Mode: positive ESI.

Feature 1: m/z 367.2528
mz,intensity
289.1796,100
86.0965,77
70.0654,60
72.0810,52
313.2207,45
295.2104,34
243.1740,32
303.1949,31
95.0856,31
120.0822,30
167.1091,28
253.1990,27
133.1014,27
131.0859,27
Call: Mass differences fit 3 H2O to 313.2207. Low-mass fragments fit 133.1014 C10H13+, 131.0859 C10H11+, 95.0856 C7H11+, 86.0965 C5H12N+, 72.0810 C4H10N+, 70.0654 C4H8N+. RT = 2.8 min

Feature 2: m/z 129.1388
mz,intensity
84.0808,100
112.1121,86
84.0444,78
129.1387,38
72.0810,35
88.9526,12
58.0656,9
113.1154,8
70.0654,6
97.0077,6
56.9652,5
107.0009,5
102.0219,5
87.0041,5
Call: C7H17N2+; most likely C7H16N2 as [M+H]+. No structure assigned. Confidence 0.81. RT = 0.5 min.
Assigned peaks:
- 58.0656: C3H8N+ loss of C4H9N
- 70.0654: C4H8N+ loss of C3H9N
- 72.0810: C4H10N+ loss of C3H7N
- 84.0808: C5H10N+ loss of C2H7N
- 112.1121: C7H14N+ loss of NH3
- 129.1387: precursor

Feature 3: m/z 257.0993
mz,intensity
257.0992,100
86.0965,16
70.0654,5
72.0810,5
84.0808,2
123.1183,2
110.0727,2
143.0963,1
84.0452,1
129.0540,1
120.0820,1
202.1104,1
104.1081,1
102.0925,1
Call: Low-mass fragments fit 86.0965 C5H12N+, 84.0808 C5H10N+, 72.0810 C4H10N+, 70.0654 C4H8N+. RT = 1.9 min

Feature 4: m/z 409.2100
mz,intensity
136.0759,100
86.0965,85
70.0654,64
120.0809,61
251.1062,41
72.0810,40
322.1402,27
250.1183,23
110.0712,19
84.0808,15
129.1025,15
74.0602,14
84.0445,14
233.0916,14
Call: C19H29N4O6+; most likely C19H28N4O6 as [M+H]+. No structure assigned. Likely class: Polypeptides. This scan alone may not settle the call. Confidence 0.85. RT = 2.1 min.
Chance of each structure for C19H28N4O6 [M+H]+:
- 8% Asn-Tyr-Ile, CCC(C)C(NC(=O)C(Cc1ccc(O)cc1)NC(=O)C(N)CC(N)=O)C(=O)O
- 6% Asn-Tyr-Leu, CC(C)CC(NC(=O)C(Cc1ccc(O)cc1)NC(=O)C(N)CC(N)=O)C(=O)O
- 86% none of these
Assigned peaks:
- 70.0654: C4H8N+
- 72.0810: C4H10N+
- 74.0602: C3H8NO+
- 84.0445: C4H6NO+
- 84.0808: C5H10N+
- 86.0965: C5H12N+
- 110.0712: C5H8N3+
- 120.0809: C8H10N+
- 129.1025: C6H13N2O+
- 136.0759: C8H10NO+
- 233.0916: C12H13N2O3+ loss of C7H16N2O3
- 250.1183: C12H16N3O3+ loss of C7H13NO3
- 251.1062: C17H15O2+ loss of C2H14N4O4
- 322.1402: C15H20N3O5+ loss of C4H9NO

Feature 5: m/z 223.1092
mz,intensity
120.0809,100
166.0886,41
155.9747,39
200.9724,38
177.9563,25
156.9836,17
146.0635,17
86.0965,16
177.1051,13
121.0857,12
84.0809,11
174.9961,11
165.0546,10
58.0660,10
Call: [M+H]+ of C11H14N2O3; probably Glycyl-phenylalanine, NCC(=O)NC(Cc1ccccc1)C(=O)O or a near isomer. Some main peaks are unassigned, so the spectrum may be mixed. RT = 0.9 min

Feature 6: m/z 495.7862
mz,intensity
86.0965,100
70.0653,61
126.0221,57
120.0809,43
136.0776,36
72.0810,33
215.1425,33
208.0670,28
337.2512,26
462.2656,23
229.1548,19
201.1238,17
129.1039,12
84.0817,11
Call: Low-mass fragments fit 120.0809 C8H10N+, 86.0965 C5H12N+, 84.0817 C5H10N+, 72.0810 C4H10N+, 70.0653 C4H8N+. RT = 2.8 min

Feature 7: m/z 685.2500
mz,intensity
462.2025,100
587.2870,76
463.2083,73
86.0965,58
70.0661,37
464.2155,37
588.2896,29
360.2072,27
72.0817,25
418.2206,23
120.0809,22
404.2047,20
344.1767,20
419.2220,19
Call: Best ion formula, uncertain: C33H41N4O10S+. Likely class: Tetrapyrroles and derivatives. Confidence 0.69. RT = 2.8 min.
Assigned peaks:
- 70.0661: C4H8N+
- 72.0817: C4H10N+
- 86.0965: C5H12N+
- 120.0809: C8H10N+
- 360.2072: C23H26N3O+
- 587.2870: C33H39N4O6+ loss of H2O4S

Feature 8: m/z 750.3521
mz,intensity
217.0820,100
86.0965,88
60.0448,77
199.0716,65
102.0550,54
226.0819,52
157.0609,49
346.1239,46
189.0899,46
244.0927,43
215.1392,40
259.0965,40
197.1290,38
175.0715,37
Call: C30H52N7O15+; most likely C30H51N7O15 as [M+H]+. No structure assigned. Likely class: Carboxylic acids and derivatives. Confidence 0.89. RT = 2.0 min.
Chance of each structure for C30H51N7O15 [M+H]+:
- 11% CC(C)CC(NC(=O)C(CCC(=O)O)NC(=O)C(CCC(=O)O)NC(=O)C(CO)NC(=O)C(CO)NC(=O)C(N)CO)C(=O)NC(C(=O)O)C(C)C (in silico)
- 89% none of these
Assigned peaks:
- 60.0448: C2H6NO+
- 86.0965: C5H12N+
- 102.0550: C4H8NO2+
- 157.0609: C6H9N2O3+
- 197.1290: C10H17N2O2+
- 215.1392: C10H19N2O3+
- 226.0819: C9H12N3O4+

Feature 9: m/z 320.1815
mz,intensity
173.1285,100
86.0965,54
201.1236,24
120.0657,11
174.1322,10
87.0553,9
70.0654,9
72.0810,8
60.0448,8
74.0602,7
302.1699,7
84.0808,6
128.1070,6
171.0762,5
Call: C13H26N3O6+; most likely C13H25N3O6 as [M+H]+. No structure assigned. Likely class: Polypeptides. Confidence 0.95. RT = 0.6 min.
Chance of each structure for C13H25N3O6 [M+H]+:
- 30% Ser-Ile-Thr, CCC(C)C(NC(=O)C(N)CO)C(=O)NC(C(=O)O)C(C)O
- 7% Ser-Leu-Thr, CC(C)CC(NC(=O)C(N)CO)C(=O)NC(C(=O)O)C(C)O
- 63% none of these
Assigned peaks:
- 60.0448: C2H6NO+
- 70.0654: C4H8N+
- 72.0810: C4H10N+
- 74.0602: C3H8NO+
- 84.0808: C5H10N+
- 86.0965: C5H12N+
- 87.0553: C3H7N2O+
- 120.0657: C4H10NO3+
- 128.1070: C7H14NO+ loss of C6H12N2O5
- 171.0762: C7H11N2O3+ loss of C6H15NO3
- 173.1285: C8H17N2O2+ loss of C5H9NO4
- 201.1236: C9H17N2O3+ loss of C4H9NO3
- 302.1699: C13H24N3O5+ loss of H2O

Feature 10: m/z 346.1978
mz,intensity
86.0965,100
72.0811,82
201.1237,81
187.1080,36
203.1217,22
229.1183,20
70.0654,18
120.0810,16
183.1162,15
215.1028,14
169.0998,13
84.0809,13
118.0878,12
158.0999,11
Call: [M+H]+ of C15H27N3O6; a weak lead is Asp-Leu-Val, CC(C)CC(NC(=O)C(N)CC(=O)O)C(=O)NC(C(=O)O)C(C)C or something close to it. Confidence 0.52. RT = 1.9 min.
Chance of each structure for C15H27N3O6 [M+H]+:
- 8% Asp-Leu-Val, CC(C)CC(NC(=O)C(N)CC(=O)O)C(=O)NC(C(=O)O)C(C)C
- 7% Asp-Ile-Val, CCC(C)C(NC(=O)C(N)CC(=O)O)C(=O)NC(C(=O)O)C(C)C
- 85% none of these
Assigned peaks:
- 70.0654: C4H8N+
- 72.0811: C4H10N+
- 84.0809: C5H10N+
- 86.0965: C5H12N+
- 120.0810: C8H10N+
- 183.1162: C14H15+ loss of CH13N3O6
- 187.1080: C8H15N2O3+ loss of C7H13NO3
- 201.1237: C9H17N2O3+ loss of C6H11NO3
- 215.1028: C9H15N2O4+ loss of C6H13NO2
- 229.1183: C10H17N2O4+ loss of C5H11NO2

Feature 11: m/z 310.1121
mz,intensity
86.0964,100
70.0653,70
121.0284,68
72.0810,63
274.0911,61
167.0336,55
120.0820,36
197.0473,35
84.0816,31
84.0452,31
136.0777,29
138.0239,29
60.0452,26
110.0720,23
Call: Mass differences fit 2 H2O to 274.0911. Low-mass fragments fit 120.0820 C8H10N+, 86.0964 C5H12N+, 84.0816 C5H10N+, 84.0452 C4H6NO+, 72.0810 C4H10N+, 70.0653 C4H8N+, 60.0452 C2H6NO+. RT = 1.5 min

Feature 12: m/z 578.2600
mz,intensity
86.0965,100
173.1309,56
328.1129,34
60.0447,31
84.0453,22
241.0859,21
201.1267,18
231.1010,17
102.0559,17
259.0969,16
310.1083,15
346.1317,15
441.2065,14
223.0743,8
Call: Low-mass fragments fit 102.0559 C4H8NO2+, 86.0965 C5H12N+, 84.0453 C4H6NO+, 60.0447 C2H6NO+. RT = 1.0 min

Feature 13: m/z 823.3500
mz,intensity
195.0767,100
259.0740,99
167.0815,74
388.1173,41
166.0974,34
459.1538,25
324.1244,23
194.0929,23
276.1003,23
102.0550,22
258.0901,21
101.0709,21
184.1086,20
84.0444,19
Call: Low-mass fragments fit 102.0550 C4H8NO2+, 101.0709 C4H9N2O+, 84.0444 C4H6NO+. RT = 1.8 min

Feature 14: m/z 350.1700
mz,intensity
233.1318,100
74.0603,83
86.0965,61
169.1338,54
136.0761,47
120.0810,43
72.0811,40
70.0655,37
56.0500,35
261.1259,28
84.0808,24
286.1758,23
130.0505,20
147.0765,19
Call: Low-mass fragments fit 130.0505 C5H8NO3+, 120.0810 C8H10N+, 86.0965 C5H12N+, 84.0808 C5H10N+, 74.0603 C3H8NO+, 72.0811 C4H10N+, 70.0655 C4H8N+, 56.0500 C3H6N+. RT = 0.7 min

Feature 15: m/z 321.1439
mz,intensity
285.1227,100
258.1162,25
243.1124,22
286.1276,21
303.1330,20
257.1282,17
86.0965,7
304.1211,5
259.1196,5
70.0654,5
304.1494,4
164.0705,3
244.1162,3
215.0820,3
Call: C16H21N2O5+; most likely C16H20N2O5 as [M+H]+. No structure assigned. Confidence 0.90. RT = 2.8 min.
Assigned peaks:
- 70.0654: C4H8N+
- 86.0965: C5H12N+
- 243.1124: C14H15N2O2+ loss of C2H6O3
- 257.1282: C15H17N2O2+ loss of CH2O2 + H2O
- 285.1227: C16H17N2O3+ loss of 2 H2O
- 303.1330: C16H19N2O4+ loss of H2O

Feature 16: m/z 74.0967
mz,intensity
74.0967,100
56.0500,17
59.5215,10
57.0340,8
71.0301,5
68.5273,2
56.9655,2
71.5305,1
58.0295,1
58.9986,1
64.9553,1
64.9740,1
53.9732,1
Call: Best ion formula, uncertain: C4H12N+. RT = 2.6 min

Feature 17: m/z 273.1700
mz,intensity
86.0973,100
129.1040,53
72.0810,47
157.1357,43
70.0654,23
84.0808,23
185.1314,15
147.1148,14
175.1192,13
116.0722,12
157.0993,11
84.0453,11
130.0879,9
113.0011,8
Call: Low-mass fragments fit 86.0973 C5H12N+, 84.0808 C5H10N+, 84.0453 C4H6NO+, 72.0810 C4H10N+, 70.0654 C4H8N+. RT = 0.8 min

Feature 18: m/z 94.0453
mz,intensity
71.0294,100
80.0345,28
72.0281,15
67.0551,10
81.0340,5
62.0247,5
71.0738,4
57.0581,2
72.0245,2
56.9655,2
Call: No annotation. RT = 2.5 min

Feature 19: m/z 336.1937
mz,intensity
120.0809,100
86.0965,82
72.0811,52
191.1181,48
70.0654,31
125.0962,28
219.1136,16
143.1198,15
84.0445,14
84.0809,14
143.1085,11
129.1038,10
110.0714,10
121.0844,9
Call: [M+H]+ of C17H25N3O4; a weak lead is Gly-Leu-Phe, CC(C)CC(NC(=O)CN)C(=O)NC(Cc1ccccc1)C(=O)O or something close to it. Confidence 0.51. RT = 2.1 min.
Chance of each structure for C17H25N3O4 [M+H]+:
- 11% Gly-Leu-Phe, CC(C)CC(NC(=O)CN)C(=O)NC(Cc1ccccc1)C(=O)O
- 5% Leu-Gly-Phe, CC(C)CC(N)C(=O)NCC(=O)NC(Cc1ccccc1)C(=O)O
- 84% none of these
Assigned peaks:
- 70.0654: C4H8N+
- 72.0811: C4H10N+
- 84.0445: C4H6NO+
- 84.0809: C5H10N+
- 86.0965: C5H12N+
- 110.0714: C5H8N3+
- 120.0809: C8H10N+
- 125.0962: C8H13O+
- 191.1181: C11H15N2O+ loss of C6H11NO3
- 219.1136: C12H15N2O2+ loss of C5H11NO2

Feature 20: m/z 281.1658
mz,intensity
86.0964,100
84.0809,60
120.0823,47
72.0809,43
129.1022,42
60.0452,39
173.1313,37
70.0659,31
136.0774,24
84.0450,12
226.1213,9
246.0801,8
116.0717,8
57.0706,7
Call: Low-mass fragments fit 116.0717 C5H10NO2+, 86.0964 C5H12N+, 84.0809 C5H10N+, 84.0450 C4H6NO+, 72.0809 C4H10N+, 70.0659 C4H8N+, 60.0452 C2H6NO+, 57.0706 C4H9+. RT = 1.3 min

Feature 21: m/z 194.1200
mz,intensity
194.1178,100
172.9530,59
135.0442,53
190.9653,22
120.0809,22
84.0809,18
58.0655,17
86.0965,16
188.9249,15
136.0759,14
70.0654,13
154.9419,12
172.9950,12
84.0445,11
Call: Low-mass fragments fit 86.0965 C5H12N+, 58.0655 C3H8N+. RT = 0.7 min

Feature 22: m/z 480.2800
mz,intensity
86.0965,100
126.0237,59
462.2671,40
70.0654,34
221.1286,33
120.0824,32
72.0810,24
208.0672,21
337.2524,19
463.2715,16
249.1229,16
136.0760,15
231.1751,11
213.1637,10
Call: Best ion formula, uncertain: C26H42NO5S+. Possibly formed in the source. Confidence 0.74. RT = 2.7 min.
Assigned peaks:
- 70.0654: C4H8N+
- 72.0810: C4H10N+
- 86.0965: C5H12N+
- 136.0760: C8H10NO+
- 213.1637: C16H21+
- 231.1751: C16H23O+
- 337.2524: C24H33O+ loss of C2H9NO4S
- 462.2671: C26H40NO4S+ loss of H2O

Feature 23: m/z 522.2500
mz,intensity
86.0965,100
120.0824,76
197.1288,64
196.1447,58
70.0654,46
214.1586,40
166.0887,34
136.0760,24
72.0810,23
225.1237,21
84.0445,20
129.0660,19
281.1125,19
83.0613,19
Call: Low-mass fragments fit 86.0965 C5H12N+, 84.0445 C4H6NO+, 83.0613 C4H7N2+, 72.0810 C4H10N+, 70.0654 C4H8N+. RT = 2.5 min

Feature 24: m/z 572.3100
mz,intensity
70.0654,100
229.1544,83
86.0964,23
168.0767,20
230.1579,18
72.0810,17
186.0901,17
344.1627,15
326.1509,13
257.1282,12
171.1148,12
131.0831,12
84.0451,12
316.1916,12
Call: Low-mass fragments fit 86.0964 C5H12N+, 84.0451 C4H6NO+, 72.0810 C4H10N+, 70.0654 C4H8N+. RT = 1.7 min

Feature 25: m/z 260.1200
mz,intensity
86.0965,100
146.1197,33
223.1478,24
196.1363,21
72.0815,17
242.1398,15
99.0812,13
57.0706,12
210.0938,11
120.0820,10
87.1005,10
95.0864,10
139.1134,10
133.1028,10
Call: Low-mass fragments fit 95.0864 C7H11+, 57.0706 C4H9+. RT = 2.7 min

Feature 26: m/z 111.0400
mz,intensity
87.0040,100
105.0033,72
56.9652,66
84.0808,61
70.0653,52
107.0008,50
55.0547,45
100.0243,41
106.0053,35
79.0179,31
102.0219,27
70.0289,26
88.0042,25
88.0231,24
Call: Not annotated. RT = 0.5 min

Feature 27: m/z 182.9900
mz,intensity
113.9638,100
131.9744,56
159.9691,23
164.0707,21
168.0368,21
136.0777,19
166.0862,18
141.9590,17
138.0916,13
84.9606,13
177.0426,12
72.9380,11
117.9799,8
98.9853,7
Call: Likely inorganic or metal-containing ion. Confidence 0.80. RT = 2.8 min

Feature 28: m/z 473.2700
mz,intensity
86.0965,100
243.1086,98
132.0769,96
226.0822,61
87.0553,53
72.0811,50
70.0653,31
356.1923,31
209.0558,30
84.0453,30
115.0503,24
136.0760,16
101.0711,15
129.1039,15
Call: Low-mass fragments fit 101.0711 C4H9N2O+, 87.0553 C3H7N2O+, 86.0965 C5H12N+, 84.0453 C4H6NO+, 72.0811 C4H10N+, 70.0653 C4H8N+. RT = 1.8 min

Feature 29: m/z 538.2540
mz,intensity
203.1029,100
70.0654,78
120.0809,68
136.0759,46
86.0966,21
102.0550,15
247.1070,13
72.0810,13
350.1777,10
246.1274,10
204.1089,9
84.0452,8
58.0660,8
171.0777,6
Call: C24H36N5O9+; most likely C24H35N5O9 as [M+H]+. No structure assigned. Confidence 0.79. RT = 1.9 min.
Chance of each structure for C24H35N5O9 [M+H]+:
- 11% CC(O)C(NC(=O)C(N)CO)C(=O)NC(Cc1ccccc1)C(=O)N1CCCC1C(=O)NC(CO)C(=O)O (in silico)
- 89% none of these
Assigned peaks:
- 58.0660: C3H8N+
- 70.0654: C4H8N+
- 72.0810: C4H10N+
- 84.0452: C4H6NO+
- 86.0966: C5H12N+
- 102.0550: C4H8NO2+
- 120.0809: C8H10N+
- 136.0759: C8H10NO+
- 171.0777: C7H11N2O3+
- 203.1029: C8H15N2O4+
- 246.1274: C18H16N+
- 247.1070: C13H15N2O3+
- 350.1777: C22H24NO3+ loss of C2H12N4O6

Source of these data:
Source: Mus musculus
Mass spectrometer: Q Exactive
Study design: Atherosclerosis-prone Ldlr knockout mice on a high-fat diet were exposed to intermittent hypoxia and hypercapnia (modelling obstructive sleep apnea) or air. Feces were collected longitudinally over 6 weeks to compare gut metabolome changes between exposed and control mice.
Genotype: Ldlr knockout
Treatment: air (control)
Health: healthy
Medium: high-fat diet
Time: age 12.5 weeks
Material: feces
Method: RPLC positive mode Q Exactive
Dataset: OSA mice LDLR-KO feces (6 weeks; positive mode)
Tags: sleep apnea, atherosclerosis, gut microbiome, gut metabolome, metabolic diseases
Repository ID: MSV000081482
